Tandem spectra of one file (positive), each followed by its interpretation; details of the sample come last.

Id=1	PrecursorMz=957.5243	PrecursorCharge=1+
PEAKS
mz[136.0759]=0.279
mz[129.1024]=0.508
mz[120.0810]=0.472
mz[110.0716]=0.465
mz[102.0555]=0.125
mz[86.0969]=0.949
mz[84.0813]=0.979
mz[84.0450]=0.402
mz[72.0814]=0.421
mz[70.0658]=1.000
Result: Fragments with one fitting formula: 120.0810 C8H10N+, 110.0716 C5H8N3+, 102.0555 C4H8NO2+, 86.0969 C5H12N+, 84.0813 C5H10N+, 84.0450 C4H6NO+, 72.0814 C4H10N+, 70.0658 C4H8N+. Possible markers: 120.0810 (phenylalanine immonium), 110.0716 (histidine immonium), 86.0969 (leucine or isoleucine immonium). Elutes at 367 s.

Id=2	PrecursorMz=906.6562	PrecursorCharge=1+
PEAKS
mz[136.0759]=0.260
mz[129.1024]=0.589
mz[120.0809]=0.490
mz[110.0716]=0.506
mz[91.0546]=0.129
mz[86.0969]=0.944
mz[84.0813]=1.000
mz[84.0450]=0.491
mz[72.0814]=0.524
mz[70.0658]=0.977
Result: Fragments with one fitting formula: 120.0809 C8H10N+, 110.0716 C5H8N3+, 91.0546 C7H7+, 86.0969 C5H12N+, 84.0813 C5H10N+, 84.0450 C4H6NO+, 72.0814 C4H10N+, 70.0658 C4H8N+. Possible markers: 120.0809 (phenylalanine immonium), 110.0716 (histidine immonium), 86.0969 (leucine or isoleucine immonium). Elutes at 367 s.

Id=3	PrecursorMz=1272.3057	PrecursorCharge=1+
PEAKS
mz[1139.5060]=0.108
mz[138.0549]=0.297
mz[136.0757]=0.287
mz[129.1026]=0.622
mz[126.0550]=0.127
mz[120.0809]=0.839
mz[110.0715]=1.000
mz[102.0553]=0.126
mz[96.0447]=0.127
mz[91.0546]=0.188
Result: Fragments with one fitting formula: 129.1026 C6H13N2O+, 120.0809 C8H10N+, 110.0715 C5H8N3+, 102.0553 C4H8NO2+, 96.0447 C5H6NO+, 91.0546 C7H7+. Possible markers: 120.0809 (phenylalanine immonium), 110.0715 (histidine immonium), 91.0546 (benzyl or tropylium). Elutes at 368 s.

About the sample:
Organism: Mus musculus
MS platform: Q Exactive
Preparation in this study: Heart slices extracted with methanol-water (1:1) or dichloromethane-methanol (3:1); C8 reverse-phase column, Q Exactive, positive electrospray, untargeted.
Latitude and longitude as deposited: 35.19 N, 97.44 W
Method: C8 column, positive mode, Q Exactive
Extract: methanol-water (1:1)
Material: heart slices
Study: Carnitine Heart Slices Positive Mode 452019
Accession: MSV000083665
